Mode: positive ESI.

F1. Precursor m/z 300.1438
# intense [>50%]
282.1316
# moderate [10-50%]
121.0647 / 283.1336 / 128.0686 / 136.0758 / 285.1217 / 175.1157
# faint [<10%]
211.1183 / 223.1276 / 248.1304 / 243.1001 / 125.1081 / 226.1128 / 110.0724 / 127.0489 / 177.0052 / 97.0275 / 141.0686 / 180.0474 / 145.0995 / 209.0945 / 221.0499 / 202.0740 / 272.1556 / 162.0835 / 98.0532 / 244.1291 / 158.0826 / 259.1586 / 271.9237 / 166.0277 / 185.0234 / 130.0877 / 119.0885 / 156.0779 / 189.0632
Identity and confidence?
Losses from the precursor: H2O to 282.1316. By mass alone: 125.1081 C7H13N2+. Formula candidates: C13H19N5NaO2+ (score 0.15, explains 77%). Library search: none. RT 3.5 min.

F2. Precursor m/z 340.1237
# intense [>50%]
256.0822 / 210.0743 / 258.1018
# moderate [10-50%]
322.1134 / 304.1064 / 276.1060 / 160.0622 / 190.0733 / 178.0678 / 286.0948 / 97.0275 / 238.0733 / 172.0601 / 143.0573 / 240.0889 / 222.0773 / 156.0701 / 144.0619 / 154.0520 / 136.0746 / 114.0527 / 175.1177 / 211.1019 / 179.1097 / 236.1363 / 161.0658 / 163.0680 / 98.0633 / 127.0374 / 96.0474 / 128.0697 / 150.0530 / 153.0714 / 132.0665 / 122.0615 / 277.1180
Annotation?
Ion C12H22NO10+, likely [M+H]+ of C12H21NO10; structure open. RT 3.5 min.
Peak formulas, by exact mass: 322.1134 = C12H20NO9+ loss of H2O; 304.1064 = C12H18NO8+ loss of 2 H2O; 286.0948 = C12H16NO7+ loss of 3 H2O; 276.1060 = C11H18NO7+ loss of CH2O2 + H2O; 256.0822 = C11H14NO6+ loss of CH8O4; 240.0889 = C11H14NO5+; 238.0733 = C11H12NO5+; 222.0773 = C11H12NO4+; 210.0743 = C10H12NO4+; 172.0601 = C7H10NO4+; 160.0622 = C6H10NO4+; 136.0746 = C8H10NO+; 132.0665 = C5H10NO3+; 128.0697 = C6H10NO2+; 127.0374 = C6H7O3+; 122.0615 = C7H8NO+; 97.0275 = C5H5O2+

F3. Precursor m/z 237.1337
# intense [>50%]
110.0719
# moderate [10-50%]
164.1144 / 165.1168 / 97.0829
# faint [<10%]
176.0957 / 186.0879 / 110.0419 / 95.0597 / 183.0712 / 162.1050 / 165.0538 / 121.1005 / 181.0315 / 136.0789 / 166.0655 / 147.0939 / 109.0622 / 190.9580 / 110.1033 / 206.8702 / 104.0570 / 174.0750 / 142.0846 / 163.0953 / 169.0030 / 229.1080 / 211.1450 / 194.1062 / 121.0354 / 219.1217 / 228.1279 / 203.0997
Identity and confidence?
Formula candidates: C10H21O6+ (score 0.10, explains 24%). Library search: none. RT 3.6 min.

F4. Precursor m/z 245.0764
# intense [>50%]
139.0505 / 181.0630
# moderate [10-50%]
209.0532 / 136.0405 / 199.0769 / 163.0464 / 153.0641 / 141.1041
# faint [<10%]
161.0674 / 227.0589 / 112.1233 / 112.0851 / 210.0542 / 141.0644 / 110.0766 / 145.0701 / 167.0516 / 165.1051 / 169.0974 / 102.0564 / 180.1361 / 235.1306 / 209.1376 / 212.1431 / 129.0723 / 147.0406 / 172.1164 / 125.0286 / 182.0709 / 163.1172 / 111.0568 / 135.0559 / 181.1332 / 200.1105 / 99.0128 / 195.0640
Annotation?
Best ion formula, uncertain: C9H13N2O6+. This scan alone may not settle the call. RT 3.8 min.
Peak formulas, by exact mass: 181.0630 = C8H9N2O3+ loss of CH2O2 + H2O; 153.0641 = C7H9N2O2+ loss of C2H4O4; 147.0406 = C4H7N2O4+ loss of C5H6O2; 141.0644 = C6H9N2O2+; 139.0505 = C6H7N2O2+; 136.0405 = C7H6NO2+; 135.0559 = C7H7N2O+; 111.0568 = C5H7N2O+; 102.0564 = C4H8NO2+
Structure candidates for C9H12N2O6 [M+H]+, most likely first: Pseudouridine, O=c1[nH]cc(C2OC(CO)C(O)C2O)c(=O)[nH]1 (0.18); none of these (0.82)

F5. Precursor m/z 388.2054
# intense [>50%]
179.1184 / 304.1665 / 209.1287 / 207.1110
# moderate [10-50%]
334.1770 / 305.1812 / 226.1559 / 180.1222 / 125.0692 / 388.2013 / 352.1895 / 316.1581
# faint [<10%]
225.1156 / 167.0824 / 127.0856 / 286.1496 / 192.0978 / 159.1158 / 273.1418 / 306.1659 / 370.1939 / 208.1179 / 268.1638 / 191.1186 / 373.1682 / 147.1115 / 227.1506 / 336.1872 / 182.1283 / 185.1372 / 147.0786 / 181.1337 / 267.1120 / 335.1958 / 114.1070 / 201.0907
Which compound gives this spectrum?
By mass alone: 147.1115 C6H15N2O2+. Formula candidates: C17H30N3O7+ (score 0.20, explains 96%). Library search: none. RT 3.8 min.

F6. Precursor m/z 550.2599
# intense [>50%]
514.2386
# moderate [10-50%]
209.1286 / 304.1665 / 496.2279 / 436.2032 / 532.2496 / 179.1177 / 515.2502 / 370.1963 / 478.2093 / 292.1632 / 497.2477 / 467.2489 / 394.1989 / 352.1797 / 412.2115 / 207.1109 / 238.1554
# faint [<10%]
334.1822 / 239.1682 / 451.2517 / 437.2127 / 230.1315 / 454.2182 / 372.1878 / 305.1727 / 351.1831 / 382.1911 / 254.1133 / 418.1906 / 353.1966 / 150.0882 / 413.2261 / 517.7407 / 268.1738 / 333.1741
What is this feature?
Losses from the precursor: H2O to 532.2496, 2 H2O to 514.2386, 3 H2O to 496.2279, C6H12O6 to 370.1963. Formula candidates: C27H40N3O7S+ (score 0.22, explains 100%). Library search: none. RT 4.1 min.

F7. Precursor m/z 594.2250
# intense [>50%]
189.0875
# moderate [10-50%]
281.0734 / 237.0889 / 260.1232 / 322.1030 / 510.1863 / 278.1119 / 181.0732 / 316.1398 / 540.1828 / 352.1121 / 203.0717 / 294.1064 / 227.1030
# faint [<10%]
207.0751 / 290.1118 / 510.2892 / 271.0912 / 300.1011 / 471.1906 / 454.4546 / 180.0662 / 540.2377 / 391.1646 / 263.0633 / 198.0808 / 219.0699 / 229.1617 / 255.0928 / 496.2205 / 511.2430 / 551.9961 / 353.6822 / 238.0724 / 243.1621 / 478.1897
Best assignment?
No formula scored well. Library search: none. RT 4.2 min.

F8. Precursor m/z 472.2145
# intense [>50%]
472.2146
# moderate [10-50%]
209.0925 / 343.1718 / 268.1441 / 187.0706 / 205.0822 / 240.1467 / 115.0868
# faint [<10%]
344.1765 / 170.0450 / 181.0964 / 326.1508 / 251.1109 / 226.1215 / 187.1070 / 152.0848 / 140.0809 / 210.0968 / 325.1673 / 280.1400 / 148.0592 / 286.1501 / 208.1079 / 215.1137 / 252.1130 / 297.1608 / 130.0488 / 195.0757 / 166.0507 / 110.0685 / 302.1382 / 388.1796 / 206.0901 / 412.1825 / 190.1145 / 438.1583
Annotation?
Losses from the precursor: C5H7NO3 to 343.1718. By mass alone: 115.0868 C5H11N2O+. No formula scored well. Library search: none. RT 4.3 min.

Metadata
Source given for the study: Colostethus panamansis
Instrument: maXis
Setting: dorsal skin
Extract: ethyl acetate
Medium: R2A broth
Dataset: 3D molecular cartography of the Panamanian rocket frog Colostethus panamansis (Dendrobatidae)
